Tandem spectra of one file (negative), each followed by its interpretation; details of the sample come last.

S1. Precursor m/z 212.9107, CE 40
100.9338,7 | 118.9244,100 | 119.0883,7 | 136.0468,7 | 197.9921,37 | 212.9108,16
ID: Likely inorganic or metal-containing ion. A better scan would help confirm this. Confidence 0.78. The spectrum may be mixed. Elutes at 13.5 min.

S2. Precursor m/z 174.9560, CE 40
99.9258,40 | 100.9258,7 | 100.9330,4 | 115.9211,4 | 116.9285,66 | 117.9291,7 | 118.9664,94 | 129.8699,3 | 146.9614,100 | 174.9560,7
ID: Likely inorganic or metal-containing ion. Confidence 0.80. Elutes at 13.5 min.

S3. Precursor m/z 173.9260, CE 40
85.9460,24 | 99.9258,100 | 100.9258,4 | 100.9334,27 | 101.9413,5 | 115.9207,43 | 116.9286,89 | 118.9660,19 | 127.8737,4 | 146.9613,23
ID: Likely inorganic or metal-containing ion. Confidence 0.80. Elutes at 13.5 min.

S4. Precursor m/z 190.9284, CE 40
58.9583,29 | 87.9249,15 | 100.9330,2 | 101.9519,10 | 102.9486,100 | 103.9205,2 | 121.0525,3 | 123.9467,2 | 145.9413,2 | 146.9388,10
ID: Likely inorganic or metal-containing ion. Confidence 0.80. Elutes at 13.5 min.

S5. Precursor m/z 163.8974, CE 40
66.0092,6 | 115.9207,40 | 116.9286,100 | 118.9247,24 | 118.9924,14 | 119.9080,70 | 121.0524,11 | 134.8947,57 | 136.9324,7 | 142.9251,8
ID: Likely inorganic or metal-containing ion. Confidence 0.80. Elutes at 13.5 min.

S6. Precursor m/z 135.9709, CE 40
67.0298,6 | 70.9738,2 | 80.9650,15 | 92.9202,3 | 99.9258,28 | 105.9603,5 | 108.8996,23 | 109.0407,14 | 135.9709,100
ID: C2H2NO4S-; most likely C2H3NO4S as [M-H]-. No structure assigned. Elutes at 13.5 min.

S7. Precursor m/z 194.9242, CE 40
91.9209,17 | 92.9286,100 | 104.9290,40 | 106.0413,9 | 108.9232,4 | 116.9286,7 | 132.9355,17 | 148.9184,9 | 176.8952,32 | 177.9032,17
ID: Likely inorganic or metal-containing ion. Confidence 0.80. Elutes at 13.5 min.

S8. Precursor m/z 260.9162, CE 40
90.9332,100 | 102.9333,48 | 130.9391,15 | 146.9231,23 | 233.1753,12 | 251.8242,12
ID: Likely inorganic or metal-containing ion. Confidence 0.80. Elutes at 13.5 min.

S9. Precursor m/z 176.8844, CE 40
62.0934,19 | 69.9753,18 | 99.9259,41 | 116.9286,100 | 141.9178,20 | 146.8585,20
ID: Likely inorganic or metal-containing ion. Confidence 0.65. Elutes at 13.5 min.

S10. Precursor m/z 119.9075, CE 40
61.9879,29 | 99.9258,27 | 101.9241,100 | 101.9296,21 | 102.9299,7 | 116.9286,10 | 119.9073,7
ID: Likely inorganic or metal-containing ion. Confidence 0.80. Elutes at 13.5 min.

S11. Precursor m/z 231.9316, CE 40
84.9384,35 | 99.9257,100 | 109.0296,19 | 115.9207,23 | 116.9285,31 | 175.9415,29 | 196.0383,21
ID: Likely inorganic or metal-containing ion. Confidence 0.80. Elutes at 13.5 min.

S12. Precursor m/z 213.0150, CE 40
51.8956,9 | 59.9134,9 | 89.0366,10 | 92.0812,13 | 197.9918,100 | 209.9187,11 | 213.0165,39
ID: Candidate ion formulas, none certain: C7H5N2O6- 0.74. Top candidate: [M-H]- of C7H6N2O6. Elutes at 13.5 min.

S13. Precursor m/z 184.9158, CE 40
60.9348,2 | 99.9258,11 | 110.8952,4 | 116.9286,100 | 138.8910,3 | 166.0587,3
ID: Likely inorganic or metal-containing ion. Confidence 0.80. Elutes at 13.6 min.

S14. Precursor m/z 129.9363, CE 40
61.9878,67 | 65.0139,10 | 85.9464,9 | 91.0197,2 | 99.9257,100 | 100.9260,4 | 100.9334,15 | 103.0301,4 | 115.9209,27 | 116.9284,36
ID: Likely inorganic or metal-containing ion. Confidence 0.80. Elutes at 13.6 min.

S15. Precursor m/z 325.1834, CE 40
91.1071,7 | 173.8996,7 | 183.0125,80 C8H7O3S- | 325.1845,100 C18H29O3S- (precursor)
ID: C18H29O3S-; most likely C18H30O3S as [M-H]-. No structure assigned. Class: Benzene and substituted derivatives. A better scan would help confirm this. Confidence 0.93. Elutes at 13.6 min.
Possible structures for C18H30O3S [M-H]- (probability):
- 4-dodecan-3-ylbenzenesulfonic acid, CCCCCCCCCC(CC)c1ccc(S(=O)(=O)O)cc1 (25%)
- 4-dodecan-6-ylbenzenesulfonic acid, CCCCCCC(CCCCC)c1ccc(S(=O)(=O)O)cc1 (6%)
- 3-dodecan-3-ylbenzenesulfonic acid, CCCCCCCCCC(CC)c1cccc(S(=O)(=O)O)c1 (5%)
- 4-dodecan-2-ylbenzenesulfonic acid, CCCCCCCCCCC(C)c1ccc(S(=O)(=O)O)cc1 (4%)
- something else (60%)

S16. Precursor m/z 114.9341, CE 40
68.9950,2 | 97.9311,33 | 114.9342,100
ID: Likely inorganic or metal-containing ion. A better scan would help confirm this. Confidence 0.78. Elutes at 13.6 min.

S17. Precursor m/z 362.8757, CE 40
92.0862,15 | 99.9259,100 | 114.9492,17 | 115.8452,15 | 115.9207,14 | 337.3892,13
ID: Likely inorganic or metal-containing ion. Confidence 0.80. Elutes at 13.6 min.

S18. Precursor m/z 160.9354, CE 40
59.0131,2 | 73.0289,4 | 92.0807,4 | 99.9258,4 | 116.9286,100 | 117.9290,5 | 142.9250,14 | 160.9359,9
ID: Likely inorganic or metal-containing ion. Confidence 0.80. Elutes at 13.6 min.

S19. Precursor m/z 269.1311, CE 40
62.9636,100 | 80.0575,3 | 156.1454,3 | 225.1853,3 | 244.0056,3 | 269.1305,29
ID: C14H22O3P-; most likely C14H23O3P as [M-H]-. No structure assigned. Class: Benzene and substituted derivatives. Confidence 0.84. Elutes at 13.7 min.

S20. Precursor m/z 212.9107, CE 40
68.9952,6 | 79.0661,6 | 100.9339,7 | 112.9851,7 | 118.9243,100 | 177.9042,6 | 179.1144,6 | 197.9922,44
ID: Likely inorganic or metal-containing ion. Confidence 0.80. The spectrum may be mixed. Elutes at 13.7 min.

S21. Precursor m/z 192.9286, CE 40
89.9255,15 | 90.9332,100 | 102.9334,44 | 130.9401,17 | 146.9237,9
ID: Likely inorganic or metal-containing ion. Confidence 0.80. Elutes at 13.7 min.

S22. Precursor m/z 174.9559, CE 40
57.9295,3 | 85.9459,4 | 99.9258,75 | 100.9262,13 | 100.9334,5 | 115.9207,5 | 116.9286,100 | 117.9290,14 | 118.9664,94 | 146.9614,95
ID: Likely inorganic or metal-containing ion. Confidence 0.80. Elutes at 13.7 min.

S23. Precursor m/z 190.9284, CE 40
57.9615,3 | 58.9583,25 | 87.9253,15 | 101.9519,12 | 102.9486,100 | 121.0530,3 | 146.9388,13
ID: Likely inorganic or metal-containing ion. Confidence 0.80. Elutes at 13.7 min.

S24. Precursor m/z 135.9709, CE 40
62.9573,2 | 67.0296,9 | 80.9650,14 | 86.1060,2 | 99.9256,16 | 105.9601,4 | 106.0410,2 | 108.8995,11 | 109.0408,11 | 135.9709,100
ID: C2H2NO4S-; most likely C2H3NO4S as [M-H]-. No structure assigned. Elutes at 13.7 min.

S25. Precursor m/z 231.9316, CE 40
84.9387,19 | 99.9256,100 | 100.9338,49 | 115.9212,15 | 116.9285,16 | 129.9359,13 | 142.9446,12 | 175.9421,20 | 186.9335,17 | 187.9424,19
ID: Likely inorganic or metal-containing ion. Confidence 0.80. Elutes at 13.7 min.

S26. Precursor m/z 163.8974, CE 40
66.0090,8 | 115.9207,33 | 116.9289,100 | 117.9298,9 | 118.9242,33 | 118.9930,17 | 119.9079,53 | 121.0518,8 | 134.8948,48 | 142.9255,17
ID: Likely inorganic or metal-containing ion. Confidence 0.80. Elutes at 13.7 min.

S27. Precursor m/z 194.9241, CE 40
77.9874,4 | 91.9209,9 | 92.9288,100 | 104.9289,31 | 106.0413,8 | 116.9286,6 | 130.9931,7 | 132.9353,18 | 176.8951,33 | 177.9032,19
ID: Likely inorganic or metal-containing ion. Confidence 0.80. Elutes at 13.7 min.

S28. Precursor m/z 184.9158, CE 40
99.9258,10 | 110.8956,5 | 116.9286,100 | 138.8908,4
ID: Likely inorganic or metal-containing ion. Confidence 0.80. Elutes at 13.7 min.

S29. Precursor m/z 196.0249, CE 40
92.0873,47 | 92.9288,25 | 94.9262,19 | 106.9082,15 | 125.0244,15 C6H5O3- loss of C2HNO2 | 135.0091,56 | 153.0179,17 | 181.0020,100 | 196.0263,21 C8H6NO5- (precursor)
ID: C8H6NO5-; most likely C8H7NO5 as [M-H]-. No structure assigned. A better scan would help confirm this. Confidence 0.93. Elutes at 13.7 min.
Possible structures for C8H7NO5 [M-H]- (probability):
- 5-Nitrovanillin, COc1cc(C=O)cc([N+](=O)[O-])c1O (40%)
- (4-hydroxy-3-methoxyphenyl)-nitromethanone, COc1cc(C(=O)[N+](=O)[O-])ccc1O (8%)
- (2-hydroxy-3-methoxyphenyl)-nitromethanone, COc1cccc(C(=O)[N+](=O)[O-])c1O (4%)
- something else (48%)

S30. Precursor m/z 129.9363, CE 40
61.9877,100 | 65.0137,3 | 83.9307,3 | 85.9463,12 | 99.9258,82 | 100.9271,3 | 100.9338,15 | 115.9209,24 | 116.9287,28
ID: Likely inorganic or metal-containing ion. Confidence 0.80. Elutes at 13.7 min.

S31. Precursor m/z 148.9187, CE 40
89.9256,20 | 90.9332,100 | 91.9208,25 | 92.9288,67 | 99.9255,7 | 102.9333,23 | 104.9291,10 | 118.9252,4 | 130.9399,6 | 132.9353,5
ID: Likely inorganic or metal-containing ion. Confidence 0.80. Elutes at 13.8 min.

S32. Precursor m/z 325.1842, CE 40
99.9259,6 | 116.9286,5 | 180.9078,3 | 183.0122,91 C8H7O3S- | 183.8582,3 | 184.0181,5 | 197.0276,12 C9H9O3S- | 271.0434,3 | 325.1845,100 C18H29O3S- (precursor)
ID: Tentatively 4-dodecan-6-ylbenzenesulfonic acid, CCCCCCC(CCCCC)c1ccc(S(=O)(=O)O)cc1 or a related isomer (C18H30O3S, [M-H]-). Class: Benzene and substituted derivatives. Confidence 0.51. Elutes at 13.8 min.
Possible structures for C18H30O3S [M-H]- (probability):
- 4-dodecan-3-ylbenzenesulfonic acid, CCCCCCCCCC(CC)c1ccc(S(=O)(=O)O)cc1 (30%)
- 4-dodecan-2-ylbenzenesulfonic acid, CCCCCCCCCCC(C)c1ccc(S(=O)(=O)O)cc1 (9%)
- 4-dodecan-6-ylbenzenesulfonic acid, CCCCCCC(CCCCC)c1ccc(S(=O)(=O)O)cc1 (3%)
- 4-(4,6,8-trimethylnonan-3-yl)benzenesulfonic acid, CCC(c1ccc(S(=O)(=O)O)cc1)C(C)CC(C)CC(C)C (3%)
- something else (55%)

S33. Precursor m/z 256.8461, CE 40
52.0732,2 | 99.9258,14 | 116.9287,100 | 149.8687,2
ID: Likely inorganic or metal-containing ion. Confidence 0.65. Elutes at 13.8 min.

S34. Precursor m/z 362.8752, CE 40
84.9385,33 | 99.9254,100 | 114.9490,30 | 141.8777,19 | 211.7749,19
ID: Likely inorganic or metal-containing ion. Confidence 0.65. Elutes at 13.8 min.

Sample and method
Species: Canis lupus familiaris
MS platform: Thermo Q Exactive Orbitrap
Preparation in this study: Serum (100 µL) precipitated with 8:1:1 acetonitrile:methanol:acetone, dried, reconstituted in 0.1% formic acid; reversed-phase C18-PFP UHPLC, Q Exactive Orbitrap, positive and negative ESI separate injections.
Study design: Serum metabolomes of diabetic dogs were compared with breed-matched healthy control dogs to test whether they resemble human type 1 diabetes. Untargeted LC-MS was run in positive and negative ion modes.
Material: serum
Sample: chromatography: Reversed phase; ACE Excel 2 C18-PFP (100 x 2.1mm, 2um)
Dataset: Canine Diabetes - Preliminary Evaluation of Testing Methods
